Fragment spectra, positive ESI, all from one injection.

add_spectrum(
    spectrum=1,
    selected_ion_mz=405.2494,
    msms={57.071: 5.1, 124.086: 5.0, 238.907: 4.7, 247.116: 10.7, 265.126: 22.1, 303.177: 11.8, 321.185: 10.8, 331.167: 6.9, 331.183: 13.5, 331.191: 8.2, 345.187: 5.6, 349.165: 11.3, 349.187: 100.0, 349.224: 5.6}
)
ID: Losses from the precursor: C4H8 to 349.187. By mass alone: 57.071 C4H9+. tR 0.9 min.

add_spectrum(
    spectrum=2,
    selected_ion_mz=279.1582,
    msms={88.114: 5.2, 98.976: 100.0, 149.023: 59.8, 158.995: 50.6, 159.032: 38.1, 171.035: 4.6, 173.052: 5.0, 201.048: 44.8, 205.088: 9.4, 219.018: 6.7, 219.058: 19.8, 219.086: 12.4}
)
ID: Reads as calcium adduct ion (CaC10H27N2O4+). (p = 0.73). tR 1.0 min.

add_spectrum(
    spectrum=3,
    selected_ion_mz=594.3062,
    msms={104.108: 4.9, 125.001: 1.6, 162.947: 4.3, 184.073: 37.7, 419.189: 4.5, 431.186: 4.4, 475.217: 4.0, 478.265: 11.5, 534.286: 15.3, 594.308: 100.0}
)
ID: Losses from the precursor: C2H4O2 to 534.286. By mass alone: 104.108 C5H14NO+. Ranked ion formulas (unconfirmed): C29H49NNaO8S+ (84% of fragment height). tR 1.7 min.

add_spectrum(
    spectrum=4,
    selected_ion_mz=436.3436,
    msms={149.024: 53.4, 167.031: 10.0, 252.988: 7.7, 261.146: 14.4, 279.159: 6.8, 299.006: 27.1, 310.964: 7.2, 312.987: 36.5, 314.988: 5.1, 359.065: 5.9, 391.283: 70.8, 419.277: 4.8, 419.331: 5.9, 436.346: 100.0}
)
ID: Tentative composition C26H46NO4+. This scan alone may not settle the call. tR 2.3 min.

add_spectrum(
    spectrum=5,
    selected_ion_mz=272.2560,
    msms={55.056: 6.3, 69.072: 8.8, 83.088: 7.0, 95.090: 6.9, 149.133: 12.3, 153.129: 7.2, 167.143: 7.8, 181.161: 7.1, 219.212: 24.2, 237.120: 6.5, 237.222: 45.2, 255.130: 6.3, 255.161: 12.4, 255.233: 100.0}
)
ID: No annotation. tR 2.4 min.

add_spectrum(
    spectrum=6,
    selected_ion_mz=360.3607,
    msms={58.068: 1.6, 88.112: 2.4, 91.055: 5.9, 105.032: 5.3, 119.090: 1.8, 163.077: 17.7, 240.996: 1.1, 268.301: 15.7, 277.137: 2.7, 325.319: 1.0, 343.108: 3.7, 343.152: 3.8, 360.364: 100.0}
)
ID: Composition C25H46N+; not identified further. tR 2.5 min.

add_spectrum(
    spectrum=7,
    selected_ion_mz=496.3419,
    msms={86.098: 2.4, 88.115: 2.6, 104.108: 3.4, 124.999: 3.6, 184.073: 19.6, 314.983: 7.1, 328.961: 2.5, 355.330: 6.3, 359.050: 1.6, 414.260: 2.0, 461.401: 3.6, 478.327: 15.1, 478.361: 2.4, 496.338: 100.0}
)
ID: Composition C24H51NO7P+; not identified further. tR 2.8 min.

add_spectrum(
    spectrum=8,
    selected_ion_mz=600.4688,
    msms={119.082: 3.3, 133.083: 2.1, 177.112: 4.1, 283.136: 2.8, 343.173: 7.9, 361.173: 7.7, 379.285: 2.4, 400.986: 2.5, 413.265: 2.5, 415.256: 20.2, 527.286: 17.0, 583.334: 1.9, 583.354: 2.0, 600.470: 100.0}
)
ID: Tentatively Polidocanol, CCCCCCCCCCCCOCCOCCOCCOCCOCCOCCOCCOCCOCCO or a related isomer (C30H62O10, [M+NH4]+). tR 2.9 min.

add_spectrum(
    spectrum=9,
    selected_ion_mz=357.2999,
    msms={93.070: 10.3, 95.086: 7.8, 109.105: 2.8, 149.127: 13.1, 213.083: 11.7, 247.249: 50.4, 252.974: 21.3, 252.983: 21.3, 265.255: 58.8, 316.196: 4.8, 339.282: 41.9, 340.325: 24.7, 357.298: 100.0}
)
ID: By mass alone: 95.086 C7H11+, 93.070 C7H9+. tR 2.9 min.

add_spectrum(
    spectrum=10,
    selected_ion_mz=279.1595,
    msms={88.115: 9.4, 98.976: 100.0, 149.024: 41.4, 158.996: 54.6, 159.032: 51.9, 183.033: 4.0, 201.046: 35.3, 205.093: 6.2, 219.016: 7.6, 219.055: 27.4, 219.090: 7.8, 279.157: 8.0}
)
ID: Reads as calcium adduct ion (CaC10H27N2O4+). (p = 0.73). tR 3.0 min.

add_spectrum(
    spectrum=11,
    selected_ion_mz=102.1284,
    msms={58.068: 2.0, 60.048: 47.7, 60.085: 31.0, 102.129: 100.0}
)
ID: Tentative composition C6H16N+. tR 3.0 min.

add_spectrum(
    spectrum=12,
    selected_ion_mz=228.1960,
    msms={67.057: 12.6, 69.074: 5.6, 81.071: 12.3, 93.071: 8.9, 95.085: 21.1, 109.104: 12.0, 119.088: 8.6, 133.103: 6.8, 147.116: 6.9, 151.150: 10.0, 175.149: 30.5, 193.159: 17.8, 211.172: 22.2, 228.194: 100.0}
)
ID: Losses from the precursor: H2O + NH3 to 193.159. By mass alone: 95.085 C7H11+, 81.071 C6H9+. tR 3.0 min.

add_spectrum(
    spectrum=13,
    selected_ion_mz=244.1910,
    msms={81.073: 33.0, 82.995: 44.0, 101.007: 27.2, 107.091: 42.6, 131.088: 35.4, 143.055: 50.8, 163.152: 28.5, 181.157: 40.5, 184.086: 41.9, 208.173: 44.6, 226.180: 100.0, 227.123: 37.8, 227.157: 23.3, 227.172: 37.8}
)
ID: Losses from the precursor: H2O to 226.180. tR 3.0 min.

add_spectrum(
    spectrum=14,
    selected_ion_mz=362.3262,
    msms={253.251: 18.4, 327.289: (100.0, "C20H39O3+"), 345.300: (54.2, "C20H41O4+"), 362.321: 14.7}
)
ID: Likely the lipid MG 17:0 (C20H40O4, [M+NH4]+). (p = 0.83). tR 3.0 min.

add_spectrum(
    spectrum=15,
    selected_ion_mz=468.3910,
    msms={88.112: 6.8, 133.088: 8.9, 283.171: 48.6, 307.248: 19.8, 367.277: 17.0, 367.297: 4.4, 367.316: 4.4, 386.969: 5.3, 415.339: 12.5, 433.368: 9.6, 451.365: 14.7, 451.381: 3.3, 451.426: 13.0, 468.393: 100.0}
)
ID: Tentative composition C24H54NO7+. The call may need more than this one scan. tR 3.1 min.

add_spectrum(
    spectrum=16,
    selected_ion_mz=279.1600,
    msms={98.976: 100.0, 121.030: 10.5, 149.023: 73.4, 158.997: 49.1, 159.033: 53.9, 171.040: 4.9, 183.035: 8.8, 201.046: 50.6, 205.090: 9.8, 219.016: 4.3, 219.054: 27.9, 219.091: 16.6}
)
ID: Reads as calcium adduct ion (CaC10H27N2O4+). (p = 0.73). tR 3.1 min.

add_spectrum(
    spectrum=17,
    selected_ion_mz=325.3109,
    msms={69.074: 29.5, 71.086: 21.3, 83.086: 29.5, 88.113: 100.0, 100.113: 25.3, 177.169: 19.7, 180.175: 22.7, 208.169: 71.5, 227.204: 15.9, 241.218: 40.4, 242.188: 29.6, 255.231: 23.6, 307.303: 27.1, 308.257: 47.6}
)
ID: Tentative composition C21H41O2+. tR 3.6 min.

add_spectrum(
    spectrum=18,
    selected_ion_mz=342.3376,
    msms={57.075: 6.7, 88.115: 6.0, 153.129: (7.8, "C10H17O+"), 163.148: (5.4, "C12H19+"), 185.155: (4.8, "C11H21O2+"), 199.167: 8.0, 213.185: (5.3, "C13H25O2+"), 240.989: 6.0, 241.212: 7.3, 289.284: 4.9, 307.301: (16.8, "C21H39O+"), 324.307: 4.9, 325.311: (100.0, "C21H41O2+"), 342.336: (45.7, "C21H44NO2+ precursor")}
)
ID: Tentative composition C21H44NO2+. (p = 0.88). tR 3.8 min.

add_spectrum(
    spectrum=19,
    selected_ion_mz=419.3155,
    msms={57.077: 5.0, 71.085: (9.1, "C5H11+"), 71.096: 4.6, 85.106: 4.1, 127.148: (7.4, "C9H19+"), 149.024: (57.4, "C8H5O3+"), 257.003: 5.3, 275.163: 13.7, 293.176: (5.7, "C17H25O4+"), 293.189: 7.5, 359.058: 4.2, 419.318: (100.0, "C26H43O4+ precursor")}
)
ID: Tentative composition C26H43O4+. Likely class: Benzene and substituted derivatives. This scan alone may not settle the call. (p = 0.69). tR 4.4 min.
Candidates for C26H42O4 [M+H]+, with the chance of each: Diisononyl phthalate, CC(C)CCCCCCOC(=O)c1ccccc1C(=O)OCCCCCCC(C)C 9%; bis(4,6-dimethylheptyl) benzene-1,2-dicarboxylate, CC(C)CC(C)CCCOC(=O)c1ccccc1C(=O)OCCCC(C)CC(C)C 3%; something else 88%

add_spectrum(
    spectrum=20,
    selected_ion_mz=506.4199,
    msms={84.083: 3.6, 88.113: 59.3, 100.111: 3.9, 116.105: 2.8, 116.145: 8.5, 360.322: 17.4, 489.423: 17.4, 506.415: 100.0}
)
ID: By mass alone: 88.113 C5H14N+. Ranked ion formulas (unconfirmed): C31H56NO4+ (48% of fragment height). tR 4.5 min.

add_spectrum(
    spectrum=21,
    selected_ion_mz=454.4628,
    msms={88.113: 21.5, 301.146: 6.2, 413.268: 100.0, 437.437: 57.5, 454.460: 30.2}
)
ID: Tentative composition C29H60NO2+. tR 4.9 min.

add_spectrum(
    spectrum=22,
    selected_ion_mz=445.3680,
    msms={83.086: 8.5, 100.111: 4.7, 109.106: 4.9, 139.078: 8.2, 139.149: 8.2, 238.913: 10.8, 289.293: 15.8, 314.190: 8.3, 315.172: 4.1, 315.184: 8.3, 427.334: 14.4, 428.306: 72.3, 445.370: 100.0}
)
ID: Composition C29H49O3+; not identified further. This scan alone may not settle the call. tR 5.1 min.

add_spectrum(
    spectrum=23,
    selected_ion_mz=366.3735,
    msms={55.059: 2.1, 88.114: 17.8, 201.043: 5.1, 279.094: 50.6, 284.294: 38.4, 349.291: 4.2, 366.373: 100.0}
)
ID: Composition C24H48NO+; not identified further. tR 5.1 min.

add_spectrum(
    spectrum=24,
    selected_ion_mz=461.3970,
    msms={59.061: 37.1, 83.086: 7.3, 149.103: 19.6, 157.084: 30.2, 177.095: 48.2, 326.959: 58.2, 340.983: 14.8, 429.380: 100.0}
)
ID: By mass alone: 83.086 C6H11+, 59.061 C2H7N2+. tR 5.1 min.

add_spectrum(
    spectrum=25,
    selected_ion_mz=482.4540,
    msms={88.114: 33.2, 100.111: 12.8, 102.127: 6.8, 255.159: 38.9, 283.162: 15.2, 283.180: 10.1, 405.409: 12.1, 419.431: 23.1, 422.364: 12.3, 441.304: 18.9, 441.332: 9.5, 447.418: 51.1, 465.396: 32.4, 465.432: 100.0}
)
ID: Losses from the precursor: H2O + NH3 to 447.418. By mass alone: 102.127 C6H16N+. tR 5.1 min.

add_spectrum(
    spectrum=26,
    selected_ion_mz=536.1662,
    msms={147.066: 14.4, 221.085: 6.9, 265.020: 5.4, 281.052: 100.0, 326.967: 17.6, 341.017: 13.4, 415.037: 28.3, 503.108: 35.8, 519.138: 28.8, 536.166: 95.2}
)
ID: Likely siloxane background ion. (p = 0.95). tR 6.9 min.

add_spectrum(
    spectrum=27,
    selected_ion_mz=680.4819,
    msms={439.203: (4.5, "C26H32O4P+"), 495.266: (19.7, "C30H40O4P+"), 551.330: (21.9, "C34H48O4P+"), 607.393: (32.5, "C38H56O4P+"), 663.454: (100.0, "C42H64O4P+"), 680.481: (12.0, "C42H67NO4P+ precursor")}
)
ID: Likely Tris(2,4-di-tert-butylphenyl)phosphate, CC(C)(C)c1ccc(OP(=O)(Oc2ccc(C(C)(C)C)cc2C(C)(C)C)Oc2ccc(C(C)(C)C)cc2C(C)(C)C)c(C(C)(C)C)c1 or a close isomer (C42H63O4P, [M+NH4]+). Likely class: Organic phosphoric acids and derivatives. (p = 0.78). tR 7.5 min.
Candidates for C42H63O4P [M+NH4]+, with the chance of each: Tris(2,4-di-tert-butylphenyl)phosphate, CC(C)(C)c1ccc(OP(=O)(Oc2ccc(C(C)(C)C)cc2C(C)(C)C)Oc2ccc(C(C)(C)C)cc2C(C)(C)C)c(C(C)(C)C)c1 37%; tris(3,5-ditert-butylphenyl) phosphate, CC(C)(C)c1cc(OP(=O)(Oc2cc(C(C)(C)C)cc(C(C)(C)C)c2)Oc2cc(C(C)(C)C)cc(C(C)(C)C)c2)cc(C(C)(C)C)c1 4%; something else 59%

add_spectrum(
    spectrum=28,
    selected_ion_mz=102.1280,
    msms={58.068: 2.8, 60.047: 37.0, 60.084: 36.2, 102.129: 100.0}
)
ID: Tentative composition C6H16N+. tR 7.7 min.

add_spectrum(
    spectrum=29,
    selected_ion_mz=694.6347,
    msms={100.112: (5.7, "C6H14N+"), 579.536: (100.0, "C37H71O4+"), 694.637: (24.4, "C43H84NO5+ precursor")}
)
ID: Tentative composition C43H84NO5+. (p = 0.70). tR 7.8 min.

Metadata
Organism: Mus musculus
Sample: material: plasma; genotype: db/m; health: control; enos background: +/+
Title: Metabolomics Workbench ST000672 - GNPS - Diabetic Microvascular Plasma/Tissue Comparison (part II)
